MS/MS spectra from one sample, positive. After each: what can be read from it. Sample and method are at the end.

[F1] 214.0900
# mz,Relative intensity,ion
55.0517,170,
80.8904,76,
81.0710,157,
83.0517,137,
83.0682,78,
93.0528,175,
106.0655,999,C7H8N+
154.0813,162,
168.0473,166,C8H10NOS+ loss of C2H6O
173.0896,92,
Which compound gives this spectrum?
Ion C10H16NO2S+, likely [M+H]+ of C10H15NO2S; structure open. (p = 0.75). Observed at 751 s.
Possible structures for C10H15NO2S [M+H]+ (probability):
  CC1(C)C2CCC13CS(=O)(=O)N=C3C2 0.13
  not listed 0.87

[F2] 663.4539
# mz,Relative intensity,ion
57.0681,75,
90.9749,50,
324.2633,52,
439.2023,101,C26H32O4P+
495.2635,999,C30H40O4P+
551.3266,775,C34H48O4P+
551.4437,62,
552.3297,78,
607.2955,66,
607.3867,561,
Which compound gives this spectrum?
Tentatively Tris(2,4-di-tert-butylphenyl)phosphate, CC(C)(C)c1ccc(OP(=O)(Oc2ccc(C(C)(C)C)cc2C(C)(C)C)Oc2ccc(C(C)(C)C)cc2C(C)(C)C)c(C(C)(C)C)c1 or a related isomer (C42H63O4P, [M+H]+). This scan alone may not settle the call. (p = 0.54). Observed at 753 s.
Possible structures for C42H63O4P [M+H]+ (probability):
  Tris(2,4-di-tert-butylphenyl)phosphate, CC(C)(C)c1ccc(OP(=O)(Oc2ccc(C(C)(C)C)cc2C(C)(C)C)Oc2ccc(C(C)(C)C)cc2C(C)(C)C)c(C(C)(C)C)c1 0.40
  tris(2,5-ditert-butylphenyl) phosphate, CC(C)(C)c1ccc(C(C)(C)C)c(OP(=O)(Oc2cc(C(C)(C)C)ccc2C(C)(C)C)Oc2cc(C(C)(C)C)ccc2C(C)(C)C)c1 0.03
  not listed 0.57

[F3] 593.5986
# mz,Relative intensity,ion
256.8229,65,
309.3264,549,C20H41N2+
310.3095,999,C20H40NO+
327.3393,567,
328.3438,56,
337.3578,61,C22H45N2+
384.2591,54,
470.8825,33,
576.6160,36,
593.5995,223,C38H77N2O2+ (precursor)
Best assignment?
Tentatively CCCCCCCCCCCCCCCCCC(=O)NCCNC(=O)CCCCCCCCCCCCCCCCC or a related isomer (C38H76N2O2, [M+H]+). Class: Fatty Acyls. This scan alone may not settle the call. (p = 0.61). Observed at 754 s.
Possible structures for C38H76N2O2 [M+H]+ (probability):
  CCCCCCCCCCCCCCCCCC(=O)NCCNC(=O)CCCCCCCCCCCCCCCCC 0.61
  not listed 0.39

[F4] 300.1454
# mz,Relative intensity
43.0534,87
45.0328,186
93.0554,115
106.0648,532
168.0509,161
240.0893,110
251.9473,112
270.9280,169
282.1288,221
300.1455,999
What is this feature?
Small ions: 106.0648 C7H8N+, 45.0328 C2H5O+, 43.0534 C3H7+. Observed at 743 s.

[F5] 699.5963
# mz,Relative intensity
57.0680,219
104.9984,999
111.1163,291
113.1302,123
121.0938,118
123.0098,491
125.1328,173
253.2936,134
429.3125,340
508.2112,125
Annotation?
Small ions: 125.1328 C9H17+, 111.1163 C8H15+. Observed at 748 s.

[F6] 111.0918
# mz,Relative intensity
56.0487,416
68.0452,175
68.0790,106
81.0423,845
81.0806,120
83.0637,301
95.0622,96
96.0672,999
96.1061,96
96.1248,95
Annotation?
The ion is C6H11N2+. This scan alone may not settle the call. Observed at 763 s.

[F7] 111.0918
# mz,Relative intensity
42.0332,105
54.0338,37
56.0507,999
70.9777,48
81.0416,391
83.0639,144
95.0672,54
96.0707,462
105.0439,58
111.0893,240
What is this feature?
Best ion formula, uncertain: C6H11N2+. This spectrum alone may not be enough to confirm it. Observed at 728 s.

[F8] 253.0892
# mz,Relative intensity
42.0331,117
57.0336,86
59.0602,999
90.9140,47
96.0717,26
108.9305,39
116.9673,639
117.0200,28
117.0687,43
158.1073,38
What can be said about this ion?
Small ions: 59.0602 C2H7N2+, 57.0336 C3H5O+, 42.0331 C2H4N+. Observed at 733 s.

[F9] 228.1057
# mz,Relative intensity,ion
93.0601,115,
93.0858,22,
106.0648,999,C7H8N+
150.0346,116,
168.0460,136,
185.0454,66,
186.0566,336,
Annotation?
Best ion formula, uncertain: C11H18NO2S+. This spectrum alone may not be enough to confirm it. (p = 0.79). Observed at 741 s.

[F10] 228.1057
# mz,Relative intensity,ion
93.0569,205,C6H7N+•
106.0651,999,C7H8N+
148.1172,23,
150.0382,135,
168.0458,69,
185.0638,45,
186.0578,414,C8H12NO2S+ loss of C3H6
228.1064,99,C11H18NO2S+ (precursor)
Which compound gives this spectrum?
Ion C11H18NO2S+, likely [M+H]+ of C11H17NO2S; structure open. (p = 0.75). Observed at 749 s.
Possible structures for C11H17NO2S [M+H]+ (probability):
  N-(2-propan-2-ylsulfonylethyl)aniline, CC(C)S(=O)(=O)CCNc1ccccc1 0.18
  not listed 0.82

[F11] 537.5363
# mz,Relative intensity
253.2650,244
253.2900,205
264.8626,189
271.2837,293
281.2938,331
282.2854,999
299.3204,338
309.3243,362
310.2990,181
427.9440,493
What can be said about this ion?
Best ion formula, uncertain: C34H69N2O2+. Much of the strong signal is not assigned to this ion. Observed at 751 s.

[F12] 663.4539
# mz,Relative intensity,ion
133.9772,109,
242.8637,71,
495.2659,705,C30H40O4P+
495.3641,100,
496.2846,57,
551.3338,980,
556.3232,115,
607.3903,999,C38H56O4P+ loss of C4H8
608.4061,73,
663.4540,267,C42H64O4P+ (precursor)
Annotation?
Tentatively Tris(2,4-di-tert-butylphenyl)phosphate, CC(C)(C)c1ccc(OP(=O)(Oc2ccc(C(C)(C)C)cc2C(C)(C)C)Oc2ccc(C(C)(C)C)cc2C(C)(C)C)c(C(C)(C)C)c1 or a related isomer (C42H63O4P, [M+H]+). This scan alone may not settle the call. (p = 0.54). Observed at 744 s.
Possible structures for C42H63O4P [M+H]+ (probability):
  Tris(2,4-di-tert-butylphenyl)phosphate, CC(C)(C)c1ccc(OP(=O)(Oc2ccc(C(C)(C)C)cc2C(C)(C)C)Oc2ccc(C(C)(C)C)cc2C(C)(C)C)c(C(C)(C)C)c1 0.38
  tris(2,5-ditert-butylphenyl) phosphate, CC(C)(C)c1ccc(C(C)(C)C)c(OP(=O)(Oc2cc(C(C)(C)C)ccc2C(C)(C)C)Oc2cc(C(C)(C)C)ccc2C(C)(C)C)c1 0.03
  not listed 0.59

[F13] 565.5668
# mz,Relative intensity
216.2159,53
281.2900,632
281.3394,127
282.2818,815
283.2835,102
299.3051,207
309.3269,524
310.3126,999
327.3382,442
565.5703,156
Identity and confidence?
Best ion formula, uncertain: C36H73N2O2+. This scan alone may not settle the call. Observed at 745 s.

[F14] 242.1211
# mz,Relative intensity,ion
93.0613,90,
106.0659,999,C7H8N+
106.1303,68,
120.0859,64,
150.0388,77,
170.0744,82,
196.0792,127,C10H14NOS+ loss of C2H6O
198.0965,121,
213.0831,81,
214.0838,61,
What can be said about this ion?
Best ion formula, uncertain: C12H20NO2S+. This scan alone may not settle the call. (p = 0.75). Observed at 762 s.

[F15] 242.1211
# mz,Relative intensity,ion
45.0293,48,
78.9851,44,CH3O2S+
93.0574,94,
106.0654,999,C7H8N+
107.0116,49,
120.0844,50,C5H14NS+
167.0393,84,
182.0580,243,
196.0747,174,
242.1177,190,C12H20NO2S+ (precursor)
Identity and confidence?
Ion C12H20NO2S+, likely [M+H]+ of C12H19NO2S; structure open. This scan alone may not settle the call. (p = 0.73). Observed at 743 s.

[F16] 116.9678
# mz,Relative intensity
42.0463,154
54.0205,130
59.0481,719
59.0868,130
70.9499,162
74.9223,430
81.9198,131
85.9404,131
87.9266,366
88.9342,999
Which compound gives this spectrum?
Likely inorganic or metal-containing ion. (p = 0.65). Observed at 737 s.

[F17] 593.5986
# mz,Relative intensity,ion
87.9226,39,
211.1006,90,
309.3260,555,C20H41N2+
310.3097,999,C20H40NO+
310.7674,40,
311.3106,44,
327.3330,839,
328.3198,80,C20H42NO2+
434.5249,30,
593.5906,130,C38H77N2O2+ (precursor)
Best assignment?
Tentatively CCCCCCCCCCCCCCCCCC(=O)NCCNC(=O)CCCCCCCCCCCCCCCCC or a related isomer (C38H76N2O2, [M+H]+). This scan alone may not settle the call. (p = 0.62). Observed at 728 s.
Possible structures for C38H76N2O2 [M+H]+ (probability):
  CCCCCCCCCCCCCCCCCC(=O)NCCNC(=O)CCCCCCCCCCCCCCCCC 0.62
  not listed 0.38

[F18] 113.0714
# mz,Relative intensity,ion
42.0309,76,
43.0138,259,
47.9830,48,
69.0439,999,C3H5N2+ loss of C2H4O
69.0624,221,
88.0563,110,
What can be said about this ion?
Ion C5H9N2O+, likely [M+H]+ of C5H8N2O; structure open. This scan alone may not settle the call. (p = 0.87). Observed at 744 s.
Possible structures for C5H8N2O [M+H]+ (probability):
  OCCn1ccnc1 0.32
  2-pyrazol-1-ylethanol, OCCn1cccn1 0.20
  not listed 0.48

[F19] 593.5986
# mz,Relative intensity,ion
59.0485,59,C3H7O+
274.8859,34,
288.0382,26,
309.3254,168,C20H41N2+
310.3094,999,C20H40NO+
327.3352,465,C20H43N2O+
327.8452,27,
367.1441,31,
441.2903,108,
593.5970,181,C38H77N2O2+ (precursor)
What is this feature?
Tentatively CCCCCCCCCCCCCCCCCC(=O)NCCNC(=O)CCCCCCCCCCCCCCCCC or a related isomer (C38H76N2O2, [M+H]+). Class: Fatty Acyls. This scan alone may not settle the call. (p = 0.61). Observed at 745 s.
Possible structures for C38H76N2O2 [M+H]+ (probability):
  CCCCCCCCCCCCCCCCCC(=O)NCCNC(=O)CCCCCCCCCCCCCCCCC 0.61
  not listed 0.39

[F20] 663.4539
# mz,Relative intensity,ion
69.0456,170,
327.3337,75,
439.2037,109,C26H32O4P+
495.2648,771,C30H40O4P+
551.3240,999,
551.4496,56,
552.3026,52,
607.3923,619,C38H56O4P+ loss of C4H8
609.3763,75,
663.4598,91,C42H64O4P+ (precursor)
What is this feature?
The ion is C42H64O4P+. This scan alone may not settle the call. (p = 0.97). Observed at 734 s.

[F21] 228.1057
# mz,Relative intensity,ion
77.0368,79,
93.0561,118,C6H7N+•
106.0652,999,C7H8N+
107.0653,45,
150.0296,49,
164.0641,82,
168.0505,126,
185.0500,58,
186.0540,378,
186.0918,86,
What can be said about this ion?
Best ion formula, uncertain: C11H18NO2S+. This spectrum alone may not be enough to confirm it. (p = 0.79). Observed at 759 s.

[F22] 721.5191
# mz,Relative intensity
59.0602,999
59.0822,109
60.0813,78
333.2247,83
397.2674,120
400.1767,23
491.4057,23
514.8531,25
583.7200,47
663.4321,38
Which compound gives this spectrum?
Small ions: 60.0813 C3H10N+, 59.0602 C2H7N2+. Observed at 745 s.

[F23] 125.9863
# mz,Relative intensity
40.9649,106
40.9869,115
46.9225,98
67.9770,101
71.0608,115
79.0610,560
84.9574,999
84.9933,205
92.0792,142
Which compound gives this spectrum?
Likely inorganic or metal-containing ion. This scan alone may not settle the call. (p = 0.77). Observed at 763 s.

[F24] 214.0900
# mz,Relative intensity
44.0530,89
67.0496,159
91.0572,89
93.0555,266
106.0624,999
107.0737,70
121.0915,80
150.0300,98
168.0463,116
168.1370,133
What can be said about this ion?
The ion is C10H16NO2S+. This scan alone may not settle the call. Much of the strong signal is not assigned to this ion. Observed at 739 s.

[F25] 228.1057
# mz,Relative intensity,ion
93.0587,330,
106.0644,999,C7H8N+
150.0326,86,
150.0582,37,
153.0895,50,
158.0286,26,
168.0443,82,
185.0561,30,
186.0559,403,
228.1069,140,C11H18NO2S+ (precursor)
What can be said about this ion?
Best ion formula, uncertain: C11H18NO2S+. This spectrum alone may not be enough to confirm it. (p = 0.79). Observed at 724 s.

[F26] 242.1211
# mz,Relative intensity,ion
45.0420,103,
93.0577,270,C6H7N+•
106.0650,999,C7H8N+
178.0714,166,
182.0552,184,
182.0829,61,
196.0778,115,C10H14NOS+ loss of C2H6O
214.0886,101,C10H16NO2S+ loss of C2H4
227.0907,93,
242.1213,153,C12H20NO2S+ (precursor)
What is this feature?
Ion C12H20NO2S+, likely [M+H]+ of C12H19NO2S; structure open. (p = 0.70). Observed at 753 s.

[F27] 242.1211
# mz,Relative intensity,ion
79.0598,34,
93.0568,151,C6H7N+•
106.0645,999,C7H8N+
123.0788,47,
131.0678,42,
135.0457,74,
150.0336,113,
182.0634,35,
214.0923,56,
242.1184,301,C12H20NO2S+ (precursor)
Identity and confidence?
Ion C12H20NO2S+, likely [M+H]+ of C12H19NO2S; structure open. This scan alone may not settle the call. (p = 0.90). Observed at 732 s.

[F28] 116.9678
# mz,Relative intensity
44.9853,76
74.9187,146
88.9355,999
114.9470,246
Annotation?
Likely inorganic or metal-containing ion. (p = 0.65). Observed at 746 s.

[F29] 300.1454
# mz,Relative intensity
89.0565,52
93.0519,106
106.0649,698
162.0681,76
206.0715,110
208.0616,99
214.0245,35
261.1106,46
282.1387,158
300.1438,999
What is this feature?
Tentative formulas, best first: C14H22NO6+ (score 0.11, explains 20%). Small ions: 106.0649 C7H8N+. Observed at 762 s.

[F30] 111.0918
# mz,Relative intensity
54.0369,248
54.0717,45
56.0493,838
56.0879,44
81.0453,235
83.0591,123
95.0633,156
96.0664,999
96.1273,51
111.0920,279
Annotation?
The ion is C6H11N2+. Observed at 754 s.

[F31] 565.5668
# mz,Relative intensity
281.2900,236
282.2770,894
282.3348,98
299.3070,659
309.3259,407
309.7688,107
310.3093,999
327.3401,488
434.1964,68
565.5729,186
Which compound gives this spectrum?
The ion is C36H73N2O2+. This scan alone may not settle the call. Observed at 754 s.

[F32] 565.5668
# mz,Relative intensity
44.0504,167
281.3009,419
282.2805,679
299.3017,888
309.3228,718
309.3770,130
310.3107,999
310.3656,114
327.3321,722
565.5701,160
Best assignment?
Best ion formula, uncertain: C36H73N2O2+. This spectrum alone may not be enough to confirm it. Much of the strong signal is not assigned to this ion. Observed at 729 s.

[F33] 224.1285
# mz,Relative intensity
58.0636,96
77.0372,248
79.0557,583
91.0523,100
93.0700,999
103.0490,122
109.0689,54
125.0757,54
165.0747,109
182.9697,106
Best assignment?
The ion is C12H18NO3+. This scan alone may not settle the call. Observed at 764 s.

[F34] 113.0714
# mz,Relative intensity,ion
42.0370,482,
43.0411,152,
45.0331,999,C2H5O+ loss of C3H4N2
55.9759,120,
69.0452,421,C3H5N2+ loss of C2H4O
What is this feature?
Ion C5H9N2O+, likely [M+H]+ of C5H8N2O; structure open. (p = 0.73). Observed at 733 s.
Possible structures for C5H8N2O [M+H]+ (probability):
  OCCn1ccnc1 0.34
  not listed 0.66

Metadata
Source: Mus musculus
Method: Q-TOF positive mode, MS/MS, CSH column
Data set: Metabolomics Workbench ST000321 - GNPS - Effects of LGG on current drinkers gut metabolism
Repository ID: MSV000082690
